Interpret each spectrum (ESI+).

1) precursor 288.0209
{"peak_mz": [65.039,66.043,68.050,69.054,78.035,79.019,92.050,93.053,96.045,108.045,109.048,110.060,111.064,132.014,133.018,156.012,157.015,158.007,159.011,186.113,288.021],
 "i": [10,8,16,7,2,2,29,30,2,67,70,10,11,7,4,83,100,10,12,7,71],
 "ann": ["C5H5+","","C4H6N+","","","","C6H6N+","","","C6H6NO+","","C6H8NO+","","","","C6H6NO2S+","","","C4H5N3O2S+•","","precursor"]}
Assignment: Best ion formula, uncertain: C10H11ClN3O3S+. A better scan would help confirm this. Elutes at 2.4 min.

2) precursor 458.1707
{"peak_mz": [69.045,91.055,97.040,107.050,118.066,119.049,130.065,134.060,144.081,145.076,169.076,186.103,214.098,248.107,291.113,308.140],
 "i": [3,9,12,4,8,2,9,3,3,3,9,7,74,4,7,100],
 "ann": ["","C7H7+","C4H5N2O+","","C8H8N+","","C9H8N+","","","","C11H9N2+","C11H12N3+","C12H12N3O+","C17H14NO+","C18H15N2O2+","C18H18N3O2+"]}
Assignment: Best ion formula, uncertain: C26H24N3O5+. Elutes at 2.5 min.

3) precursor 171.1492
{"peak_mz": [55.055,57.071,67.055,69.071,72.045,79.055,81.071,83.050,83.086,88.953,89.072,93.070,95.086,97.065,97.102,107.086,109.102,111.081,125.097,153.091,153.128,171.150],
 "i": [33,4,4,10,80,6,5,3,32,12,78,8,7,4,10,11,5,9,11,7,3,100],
 "ann": ["C4H7+","C4H9+","C5H7+","C5H9+","C3H6NO+ loss of C6H13N","C6H7+ loss of C3H12N2O","C6H9+ loss of C3H10N2O","C5H7O+ loss of C4H12N2","C6H11+ loss of C3H8N2O","","C3H9N2O+ loss of C6H10","C7H9+ loss of C2H10N2O","C7H11+ loss of C2H8N2O","C6H9O+ loss of C3H10N2","C7H13+ loss of C2H6N2O","C8H11+ loss of CH8N2O","C8H13+ loss of CH6N2O","C7H11O+ loss of C2H8N2","C8H13O+ loss of CH6N2","","","precursor"]}
Assignment: Likely formula C9H18N2O ([M+H]+, ion C9H19N2O+). Elutes at 2.4 min.
Chance of each structure for C9H18N2O [M+H]+: 3-Cyclohexyl-1,1-dimethylurea, CN(C)C(=O)NC1CCCCC1 (38%); other (62%)

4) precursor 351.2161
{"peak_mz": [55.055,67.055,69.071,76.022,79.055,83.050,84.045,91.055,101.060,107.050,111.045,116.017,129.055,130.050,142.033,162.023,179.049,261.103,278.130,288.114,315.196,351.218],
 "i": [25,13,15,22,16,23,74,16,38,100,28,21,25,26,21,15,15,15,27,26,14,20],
 "ann": ["C4H7+","C5H7+","C5H9+","","C6H7+","C5H7O+","","C7H7+","C5H9O2+","C7H7O+","C6H7O2+","","C6H9O3+","","","","C13H7O+","","","","C20H27O3+ loss of 2 H2O","precursor"]}
Assignment: Tentatively PGI3, CCC=CCC(O)C=CC1C(O)CC2OC(=CCCCC(=O)O)CC21 (C20H30O5, [M+H]+). Elutes at 2.5 min.
Chance of each structure for C20H30O5 [M+H]+: PGI3, CCC=CCC(O)C=CC1C(O)CC2OC(=CCCCC(=O)O)CC21 (64%); other (36%)

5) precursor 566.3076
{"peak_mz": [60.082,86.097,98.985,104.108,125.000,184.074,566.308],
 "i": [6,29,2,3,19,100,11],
 "ann": ["C3H10N+","C5H12N+","","","","","precursor"]}
Assignment: Best ion formula, uncertain: C24H50NNaO10P+. This ion alone may not settle the call. Elutes at 2.6 min.

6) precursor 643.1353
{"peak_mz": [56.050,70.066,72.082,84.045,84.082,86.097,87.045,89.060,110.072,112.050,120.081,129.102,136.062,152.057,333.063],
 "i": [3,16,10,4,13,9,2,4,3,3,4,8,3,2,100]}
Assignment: Low-mass fragments fit 86.097 C5H12N+, 84.082 C5H10N+, 72.082 C4H10N+, 70.066 C4H8N+. Possible markers: 70.066 (proline immonium). Elutes at 2.5 min.

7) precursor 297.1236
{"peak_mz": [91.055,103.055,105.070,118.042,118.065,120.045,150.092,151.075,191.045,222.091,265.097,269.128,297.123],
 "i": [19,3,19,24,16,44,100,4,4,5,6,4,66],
 "ann": ["C7H7+","","C8H9+","C8H6O+•","C8H8N+","C7H6NO+","C9H12NO+","C9H11O2+","","C15H12NO+ loss of C2H5NO2","C16H13N2O2+ loss of CH4O","","precursor"]}
Assignment: Likely formula C17H16N2O3 ([M+H]+, ion C17H17N2O3+). Elutes at 2.4 min.

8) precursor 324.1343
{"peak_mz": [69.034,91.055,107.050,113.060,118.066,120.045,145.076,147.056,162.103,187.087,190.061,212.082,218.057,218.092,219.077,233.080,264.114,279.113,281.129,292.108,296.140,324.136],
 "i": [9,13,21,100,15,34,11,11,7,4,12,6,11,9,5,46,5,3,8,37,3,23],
 "ann": ["C4H5O+","C7H7+","C7H7O+","C6H9O2+","C8H8N+","C7H6NO+","C9H9N2+","C8H7N2O+","C9H12N3+","C11H11N2O+","C9H8N3O2+","C12H10N3O+","C10H8N3O3+","","C11H11N2O3+","C11H11N3O3+•","C16H14N3O+ loss of C2H4O2","","C17H17N2O2+ loss of HNCO","C17H14N3O2+ loss of CH4O","","precursor"]}
Assignment: The ion is C18H18N3O3+. A better scan would help confirm this. Elutes at 2.4 min.

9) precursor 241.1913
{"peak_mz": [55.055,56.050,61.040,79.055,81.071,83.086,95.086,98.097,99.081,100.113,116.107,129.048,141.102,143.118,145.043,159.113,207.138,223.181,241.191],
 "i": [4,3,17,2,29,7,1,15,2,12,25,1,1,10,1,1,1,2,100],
 "ann": ["C4H7+","C3H6N+","","C6H7+","C6H9+","C6H11+","","C6H12N+","C6H11O+","C6H14N+","C6H14NO+","","C7H13N2O+","C7H15N2O+ loss of C6H10O","","C7H15N2O2+ loss of C6H10","","C13H23N2O+ loss of H2O","precursor"]}
Assignment: Tentatively 1-cyclohexyl-3-(4-hydroxycyclohexyl)urea, O=C(NC1CCCCC1)NC1CCC(O)CC1 (C13H24N2O2, [M+H]+). Likely class: Organooxygen compounds. Elutes at 2.4 min.
Chance of each structure for C13H24N2O2 [M+H]+: 1-cyclohexyl-3-(4-hydroxycyclohexyl)urea, O=C(NC1CCCCC1)NC1CCC(O)CC1 (64%); other (36%)

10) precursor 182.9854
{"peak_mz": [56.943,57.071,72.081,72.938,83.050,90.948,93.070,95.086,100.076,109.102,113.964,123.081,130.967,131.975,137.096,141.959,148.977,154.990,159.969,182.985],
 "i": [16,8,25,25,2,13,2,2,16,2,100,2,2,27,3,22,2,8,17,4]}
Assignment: Probably not a sample metabolite as such: iron adduct ion, FeC5H7N2O2+. Elutes at 2.4 min.

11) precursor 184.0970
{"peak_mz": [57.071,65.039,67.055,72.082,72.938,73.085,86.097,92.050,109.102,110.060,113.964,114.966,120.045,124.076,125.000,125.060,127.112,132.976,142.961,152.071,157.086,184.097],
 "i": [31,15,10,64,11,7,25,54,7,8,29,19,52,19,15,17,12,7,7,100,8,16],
 "ann": ["C4H9+","C5H5+","C5H7+","C4H10N+","","","C5H12N+ loss of C4H2O3","C6H6N+ loss of C3H8O3","C8H13+ loss of CHNO3","C6H8NO+ loss of C3H6O2","","","C7H6NO+ loss of C2H8O2","C7H10NO+ loss of C2H4O2","","C7H9O2+ loss of C2H5NO","","","","C8H10NO2+ loss of CH4O","C8H13O3+ loss of HCN","precursor"]}
Assignment: Best ion formula, uncertain: C9H14NO3+. Possibly formed in the source. Elutes at 2.4 min.

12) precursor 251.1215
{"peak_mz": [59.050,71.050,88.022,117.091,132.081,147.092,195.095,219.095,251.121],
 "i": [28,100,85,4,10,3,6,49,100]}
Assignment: Candidate ion formulas, none certain: C13H19N2OS+, score 0.56. The first would be C13H18N2OS as [M+H]+. Assuming C13H19N2OS+: fragment formulas: 219.095 C12H15N2S+, 195.095 C10H15N2S+, 132.081 C9H10N+, 88.022 C3H6NS+, 71.050 C4H7O+, 59.050 C3H7O+. Elutes at 2.4 min.

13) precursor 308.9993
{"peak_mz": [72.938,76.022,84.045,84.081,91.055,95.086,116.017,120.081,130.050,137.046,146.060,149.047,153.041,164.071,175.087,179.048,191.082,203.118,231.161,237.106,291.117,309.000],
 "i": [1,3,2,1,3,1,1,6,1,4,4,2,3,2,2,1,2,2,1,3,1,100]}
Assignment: Low-mass fragments fit 95.086 C7H11+, 91.055 C7H7+, 84.081 C5H10N+, 84.045 C4H6NO+. Possible markers: 91.055 (benzyl or tropylium), 84.081 (lysine or pipecolate immonium), 84.045 (glutamate or glutamine fragment). Elutes at 2.4 min.

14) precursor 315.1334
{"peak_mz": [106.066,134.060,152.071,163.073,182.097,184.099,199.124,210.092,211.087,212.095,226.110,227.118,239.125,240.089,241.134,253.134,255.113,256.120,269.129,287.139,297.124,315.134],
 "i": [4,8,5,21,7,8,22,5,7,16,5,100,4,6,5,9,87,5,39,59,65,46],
 "ann": ["C7H8N+","C8H8NO+","C8H10NO2+","C5H11N2O4+","C13H12N+","","C13H15N2+","C14H12NO+","C13H11N2O+","C13H12N2O+•","C11H16NO4+ loss of C6H3N","C14H15N2O+ loss of C3H4O3","","","C15H17N2O+ loss of C2H2O3","C16H17N2O+ loss of CH2O3","C15H15N2O2+ loss of C2H4O2","","C16H17N2O2+ loss of CH2O2","C16H19N2O3+ loss of CO","C17H17N2O3+ loss of H2O","precursor"]}
Assignment: [M+H]+ of C17H18N2O4; a weak lead is C=CC1=C(C)C(=O)NC1=Cc1[nH]c(C=O)c(CCC(=O)O)c1C or something close to it. Likely class: Tetrapyrroles and derivatives. Elutes at 2.5 min.
Chance of each structure for C17H18N2O4 [M+H]+: C=CC1=C(C)C(=O)NC1=Cc1[nH]c(C=O)c(CCC(=O)O)c1C (41%); C=CC1=C(C)C(=Cc2[nH]c(C=O)c(CCC(=O)O)c2C)NC1=O (23%); other (36%)

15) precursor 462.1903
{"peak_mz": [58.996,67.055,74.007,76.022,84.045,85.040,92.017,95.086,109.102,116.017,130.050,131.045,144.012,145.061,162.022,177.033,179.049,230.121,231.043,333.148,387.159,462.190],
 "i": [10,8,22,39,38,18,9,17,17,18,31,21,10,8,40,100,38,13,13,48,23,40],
 "ann": ["C2H3S+","C5H7+","C2H4NS+","C2H6NS+","C4H6NO+","C3H5N2O+","C2H6NOS+","C7H11+","C8H13+","C4H6NOS+","C5H8NO3+","C4H7N2O3+","C5H6NO2S+","C5H9N2O3+","C5H8NO3S+","C5H9N2O3S+","C5H11N2O3S+","C11H20NO2S+","","C14H25N2O5S+","C17H27N2O6S+ loss of C2H5NO2","precursor"]}
Assignment: Likely formula C19H31N3O8S ([M+H]+, ion C19H32N3O8S+). Likely class: Carboxylic acids and derivatives. Elutes at 2.4 min.
Chance of each structure for C19H31N3O8S [M+H]+: CCCCCC1OC(=O)CC1SCC(NC(=O)CCC(N)C(=O)O)C(=O)NCC(=O)O (in silico) (8%); CCCCC=CC(CC(=O)O)SCC(NC(=O)CCC(N)C(=O)O)C(=O)NCC(=O)O (in silico) (3%); other (89%)

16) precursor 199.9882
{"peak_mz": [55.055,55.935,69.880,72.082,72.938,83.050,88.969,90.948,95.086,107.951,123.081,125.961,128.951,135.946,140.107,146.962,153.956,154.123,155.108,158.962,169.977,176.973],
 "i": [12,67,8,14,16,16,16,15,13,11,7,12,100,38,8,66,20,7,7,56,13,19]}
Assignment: Likely inorganic or metal-containing ion. Elutes at 2.4 min.

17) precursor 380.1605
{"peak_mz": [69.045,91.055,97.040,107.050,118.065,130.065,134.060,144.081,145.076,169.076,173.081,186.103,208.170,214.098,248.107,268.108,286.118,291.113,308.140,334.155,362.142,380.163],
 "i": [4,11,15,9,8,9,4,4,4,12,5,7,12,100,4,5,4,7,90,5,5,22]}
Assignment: Candidate ion formulas, none certain: C21H22N3O4+, score 0.60. The first would be C21H21N3O4 as [M+H]+. Assuming C21H22N3O4+: assigned ions: 334.155 C20H20N3O2+, 308.140 C18H18N3O2+, 248.107 C17H14NO+, 214.098 C12H12N3O+, 186.103 C11H12N3+, 173.081 C8H13O4+, 169.076 C11H9N2+, 144.081 C10H10N+, 130.065 C9H8N+, 118.065 C8H8N+, 107.050 C7H7O+, 97.040 C4H5N2O+, 91.055 C7H7+. Elutes at 2.4 min.

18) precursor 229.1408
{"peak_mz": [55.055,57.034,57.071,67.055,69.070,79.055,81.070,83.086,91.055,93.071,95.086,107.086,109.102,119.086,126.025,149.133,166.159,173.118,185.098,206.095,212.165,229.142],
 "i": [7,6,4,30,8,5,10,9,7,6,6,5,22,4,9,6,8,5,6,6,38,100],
 "ann": ["C4H7+","C3H5O+","C4H9+","C5H7+","C5H9+","C6H7+","C6H9+","C6H11+","C7H7+","C7H9+","C7H11+","C8H11+","C8H13+","C9H11+","","","","C9H17O3+ loss of CH5NaO","","","","precursor"]}
Assignment: The ion is C10H22NaO4+. This ion alone may not settle the call. Elutes at 2.4 min.

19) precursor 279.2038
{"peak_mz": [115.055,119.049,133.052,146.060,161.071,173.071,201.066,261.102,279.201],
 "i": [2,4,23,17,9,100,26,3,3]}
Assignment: The ion is C14H28N2NaO2+. This ion alone may not settle the call. Elutes at 2.6 min.

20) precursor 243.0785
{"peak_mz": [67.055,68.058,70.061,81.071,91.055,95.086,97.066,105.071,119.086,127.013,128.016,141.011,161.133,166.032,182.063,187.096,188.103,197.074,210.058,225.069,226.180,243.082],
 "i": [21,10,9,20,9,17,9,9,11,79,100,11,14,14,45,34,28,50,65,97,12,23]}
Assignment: Losses from the precursor: H2O to 225.069, CH2O2 to 197.074. Low-mass fragments fit 119.086 C9H11+, 105.071 C8H9+, 97.066 C6H9O+, 95.086 C7H11+, 91.055 C7H7+, 81.071 C6H9+, 67.055 C5H7+. Elutes at 2.5 min.

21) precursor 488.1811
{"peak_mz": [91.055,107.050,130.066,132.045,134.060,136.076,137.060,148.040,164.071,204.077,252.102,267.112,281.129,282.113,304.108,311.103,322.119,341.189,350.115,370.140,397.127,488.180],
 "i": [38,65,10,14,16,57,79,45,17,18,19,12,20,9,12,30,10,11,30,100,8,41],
 "ann": ["C7H7+","C7H7O+","C9H8N+","C8H6NO+","C8H8NO+","C8H10NO+","C8H9O2+","C8H6NO2+","C9H10NO2+","C10H10N3O2+","C16H14NO2+","C13H17NO5+•","C17H17N2O2+","C17H16NO3+","C15H16N2O5+•","C17H15N2O4+","C18H16N3O3+","C23H23N3+•","C19H16N3O4+","C19H20N3O5+","","precursor"]}
Assignment: Likely formula C27H25N3O6 ([M+H]+, ion C27H26N3O6+). A better scan would help confirm this. Elutes at 2.6 min.

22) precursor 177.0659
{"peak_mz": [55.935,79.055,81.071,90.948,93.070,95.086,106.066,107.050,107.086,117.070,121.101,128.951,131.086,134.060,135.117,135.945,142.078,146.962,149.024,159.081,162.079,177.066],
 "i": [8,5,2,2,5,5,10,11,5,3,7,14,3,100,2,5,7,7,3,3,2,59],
 "ann": ["","C6H7+ loss of C3H2N2O2","","","C7H9+ loss of C2N2O2","","C7H8N+ loss of C2HNO2","C7H7O+ loss of C2H2N2O","","","","","","C8H8NO+ loss of HNCO","","","","","","","","precursor"]}
Assignment: Tentatively Pemoline, NC1=NC(=O)C(c2ccccc2)O1 (C9H8N2O2, [M+H]+). Elutes at 2.4 min.
Chance of each structure for C9H8N2O2 [M+H]+: Pemoline, NC1=NC(=O)C(c2ccccc2)O1 (53%); other (47%)

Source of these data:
Sample origin: Mus musculus
Acquired on: Q Exactive Plus
Study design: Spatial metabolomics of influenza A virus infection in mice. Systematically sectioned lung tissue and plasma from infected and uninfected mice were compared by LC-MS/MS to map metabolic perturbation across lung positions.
This injection: extract: methanol-water then dichloromethane-methanol; health: healthy; treatment: uninfected control; material: lung tissue; method: C8 reverse phase, positive polarity, ddMS2, Q Exactive Plus
Data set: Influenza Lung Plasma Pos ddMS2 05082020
